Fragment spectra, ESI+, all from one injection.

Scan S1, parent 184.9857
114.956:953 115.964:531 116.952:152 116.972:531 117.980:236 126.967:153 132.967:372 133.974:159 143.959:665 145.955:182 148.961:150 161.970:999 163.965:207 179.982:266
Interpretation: Likely inorganic or metal-containing ion. (p = 0.80). Observed at 884 s.

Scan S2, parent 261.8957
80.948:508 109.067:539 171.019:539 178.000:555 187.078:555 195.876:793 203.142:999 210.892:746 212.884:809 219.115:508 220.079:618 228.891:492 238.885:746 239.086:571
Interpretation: Tentative composition C4H2BrNNaO6+. This scan alone may not settle the call. Some main peaks are unassigned, so the spectrum may be mixed. Observed at 864 s.

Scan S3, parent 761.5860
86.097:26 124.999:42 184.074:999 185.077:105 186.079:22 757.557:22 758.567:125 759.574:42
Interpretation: Probably PC 34:1, C42H82NO8P, as [M+H]+. The selected precursor is its M+1 isotope peak. (p = 0.86). Observed at 871 s.

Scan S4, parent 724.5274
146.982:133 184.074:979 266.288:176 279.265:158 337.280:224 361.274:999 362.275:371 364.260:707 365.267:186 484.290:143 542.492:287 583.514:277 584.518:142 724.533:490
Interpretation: The ion is C41H75NO7P+. Observed at 850 s.

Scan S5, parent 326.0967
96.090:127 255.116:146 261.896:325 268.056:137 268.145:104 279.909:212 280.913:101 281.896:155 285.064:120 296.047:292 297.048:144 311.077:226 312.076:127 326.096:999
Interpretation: Tentative composition C17H16N3O2S+. This scan alone may not settle the call. Observed at 874 s.

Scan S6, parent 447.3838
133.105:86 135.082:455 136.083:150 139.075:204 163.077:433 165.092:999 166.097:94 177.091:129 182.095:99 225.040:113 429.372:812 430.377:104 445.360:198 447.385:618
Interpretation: The ion is C29H51O3+. This scan alone may not settle the call. Observed at 806 s.

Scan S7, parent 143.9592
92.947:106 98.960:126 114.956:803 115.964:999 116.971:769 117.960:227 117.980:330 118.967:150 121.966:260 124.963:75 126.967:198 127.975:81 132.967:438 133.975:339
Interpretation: Likely inorganic or metal-containing ion. (p = 0.80). Observed at 883 s.

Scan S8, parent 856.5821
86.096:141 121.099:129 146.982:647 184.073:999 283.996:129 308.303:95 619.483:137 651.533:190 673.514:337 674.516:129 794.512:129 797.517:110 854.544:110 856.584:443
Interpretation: Tentative composition C48H84NNaO8P+. This scan alone may not settle the call. (p = 0.73). Observed at 867 s.
Peak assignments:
856.584 = precursor
673.514 = C36H75NaO7P+
619.483 = C36H69NaO4P+
146.982 = C2H5NaO4P+
86.096 = C5H12N+

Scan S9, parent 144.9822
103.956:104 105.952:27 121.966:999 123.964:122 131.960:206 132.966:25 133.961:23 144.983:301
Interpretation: Likely inorganic or metal-containing ion. (p = 0.80). Observed at 848 s.

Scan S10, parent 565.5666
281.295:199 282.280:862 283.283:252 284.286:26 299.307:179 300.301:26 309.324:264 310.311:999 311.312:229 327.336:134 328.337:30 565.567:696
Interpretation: Tentative composition C36H73N2O2+. The call may need more than this one scan. (p = 0.83). Observed at 818 s.
Peak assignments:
565.567 = precursor
310.311 = C20H40NO+
299.307 = C18H39N2O+
282.280 = C18H36NO+
281.295 = C18H37N2+
Chance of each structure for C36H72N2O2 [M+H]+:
N-[2-(hexadecanoylamino)ethyl]octadecanamide, CCCCCCCCCCCCCCCCCC(=O)NCCNC(=O)CCCCCCCCCCCCCCC (11%)
CCCCCCCCCCCCCCCC(=O)NCCN(CC)C(=O)CCCCCCCCCCCCCCC (in silico) (5%)
other (84%)

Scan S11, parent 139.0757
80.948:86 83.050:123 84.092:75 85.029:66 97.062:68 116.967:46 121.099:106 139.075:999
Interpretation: Tentative composition C8H11O2+. This scan alone may not settle the call. Observed at 840 s.

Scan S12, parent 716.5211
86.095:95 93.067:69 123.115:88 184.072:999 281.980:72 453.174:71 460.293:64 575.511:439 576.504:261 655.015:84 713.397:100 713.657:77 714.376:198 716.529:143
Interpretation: Tentative composition C39H75NO8P+. Observed at 870 s.

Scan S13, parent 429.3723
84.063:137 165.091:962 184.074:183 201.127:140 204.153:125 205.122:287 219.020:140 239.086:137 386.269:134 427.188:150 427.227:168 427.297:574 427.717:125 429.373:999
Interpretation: The ion is C29H49O2+. This scan alone may not settle the call. Some main peaks are unassigned, so the spectrum may be mixed. Observed at 865 s.

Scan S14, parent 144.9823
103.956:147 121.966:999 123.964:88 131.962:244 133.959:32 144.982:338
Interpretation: Likely inorganic or metal-containing ion. (p = 0.80). Observed at 876 s.

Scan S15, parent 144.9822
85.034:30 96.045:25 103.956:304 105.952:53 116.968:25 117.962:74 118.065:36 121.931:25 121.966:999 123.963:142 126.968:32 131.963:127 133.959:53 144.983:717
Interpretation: Likely inorganic or metal-containing ion. (p = 0.80). Observed at 815 s.

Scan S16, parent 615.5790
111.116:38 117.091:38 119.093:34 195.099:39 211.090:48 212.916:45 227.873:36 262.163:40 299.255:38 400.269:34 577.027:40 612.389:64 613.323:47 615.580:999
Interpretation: The ion is C38H76N2NaO2+. This ion alone may not settle the call. Observed at 833 s.

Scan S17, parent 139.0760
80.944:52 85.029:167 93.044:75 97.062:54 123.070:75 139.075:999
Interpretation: Tentative composition C8H11O2+. This scan alone may not settle the call. Observed at 863 s.

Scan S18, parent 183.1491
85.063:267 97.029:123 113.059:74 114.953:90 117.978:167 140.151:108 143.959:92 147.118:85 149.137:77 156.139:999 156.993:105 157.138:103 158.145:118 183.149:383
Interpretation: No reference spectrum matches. No confident formula. Losses from the precursor: HCN to 156.139. Observed at 817 s.

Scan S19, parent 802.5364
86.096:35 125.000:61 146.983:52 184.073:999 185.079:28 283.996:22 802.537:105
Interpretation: Tentative composition C44H78NNaO8P+. (p = 0.87). Observed at 863 s.

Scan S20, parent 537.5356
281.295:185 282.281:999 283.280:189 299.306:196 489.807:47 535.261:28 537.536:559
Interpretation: Tentative composition C34H69N2O2+. This scan alone may not settle the call. Observed at 871 s.

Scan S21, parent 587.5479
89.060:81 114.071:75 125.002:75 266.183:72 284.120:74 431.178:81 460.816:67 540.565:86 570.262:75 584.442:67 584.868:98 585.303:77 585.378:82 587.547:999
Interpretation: Tentative composition C36H72N2NaO2+. This ion alone may not settle the call. Observed at 872 s.

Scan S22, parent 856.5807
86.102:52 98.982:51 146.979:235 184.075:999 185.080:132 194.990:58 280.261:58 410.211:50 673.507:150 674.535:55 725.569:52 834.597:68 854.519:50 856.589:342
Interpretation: Tentative composition C48H84NNaO8P+. This scan alone may not settle the call. Observed at 829 s.

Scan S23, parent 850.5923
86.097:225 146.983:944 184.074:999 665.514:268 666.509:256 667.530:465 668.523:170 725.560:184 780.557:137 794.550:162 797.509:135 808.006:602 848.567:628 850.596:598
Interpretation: Tentative composition C46H86NNaO9P+. This scan alone may not settle the call. Observed at 874 s.

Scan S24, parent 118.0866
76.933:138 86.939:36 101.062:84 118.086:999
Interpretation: The ion is C5H12NO2+. This scan alone may not settle the call. Observed at 868 s.

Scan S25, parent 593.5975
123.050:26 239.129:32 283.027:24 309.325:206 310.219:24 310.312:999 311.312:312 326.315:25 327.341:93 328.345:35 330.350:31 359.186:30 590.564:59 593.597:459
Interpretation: Tentatively CCCCCCCCCCCCCCCCCC(=O)NCCNC(=O)CCCCCCCCCCCCCCCCC or a related isomer (C38H76N2O2, [M+H]+). This scan alone may not settle the call. (p = 0.50). Observed at 828 s.
Peak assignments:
593.597 = precursor
310.312 = C20H40NO+
Chance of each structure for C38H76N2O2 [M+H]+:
CCCCCCCCCCCCCCCCCC(=O)NCCNC(=O)CCCCCCCCCCCCCCCCC (50%)
CC(C)CCCCCCCCCCCCCCC(=O)NCCNC(=O)CCCCCCCCCCCCCCC(C)C (6%)
other (44%)

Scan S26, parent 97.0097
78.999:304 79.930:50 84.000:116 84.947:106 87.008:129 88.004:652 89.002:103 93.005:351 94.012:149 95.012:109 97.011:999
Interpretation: The ion is C2H3F2O2+. Some main peaks are unassigned, so the spectrum may be mixed. Observed at 884 s.

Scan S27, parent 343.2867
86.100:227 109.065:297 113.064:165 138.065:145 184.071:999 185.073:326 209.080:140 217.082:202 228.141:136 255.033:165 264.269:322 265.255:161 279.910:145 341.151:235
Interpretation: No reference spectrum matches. No confident formula. Fragments with one fitting formula: 109.065 C7H9O+. Observed at 849 s.

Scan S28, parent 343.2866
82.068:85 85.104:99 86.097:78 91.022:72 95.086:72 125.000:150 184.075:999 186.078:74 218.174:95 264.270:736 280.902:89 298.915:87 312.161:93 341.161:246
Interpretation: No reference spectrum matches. No confident formula. Fragments with one fitting formula: 95.086 C7H11+, 86.097 C5H12N+. Observed at 811 s.

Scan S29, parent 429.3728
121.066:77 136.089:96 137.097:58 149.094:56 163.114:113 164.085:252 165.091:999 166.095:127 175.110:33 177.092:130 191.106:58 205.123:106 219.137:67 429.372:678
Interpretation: The ion is C29H49O2+. This scan alone may not settle the call. (p = 0.98). Observed at 817 s.
Peak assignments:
429.372 = precursor
205.123 = C13H17O2+
177.092 = C11H13O2+
165.091 = C10H13O2+
137.097 = C9H13O+
121.066 = C8H9O+

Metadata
Sample origin: Homo sapiens
MS platform: maXis 4G
Preparation in this study: Plasma extracted with the blood plasma SOP; analysed by untargeted LC-MS/MS on a maXis 4G QTOF.
Study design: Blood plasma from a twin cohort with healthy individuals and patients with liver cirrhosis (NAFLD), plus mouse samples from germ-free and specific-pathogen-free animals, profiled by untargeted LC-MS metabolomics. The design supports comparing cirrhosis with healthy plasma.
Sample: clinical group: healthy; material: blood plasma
Data set: Nobel twin study blood plasma
Tags: blood, serum, twins, NAFLD, Cirrhosis
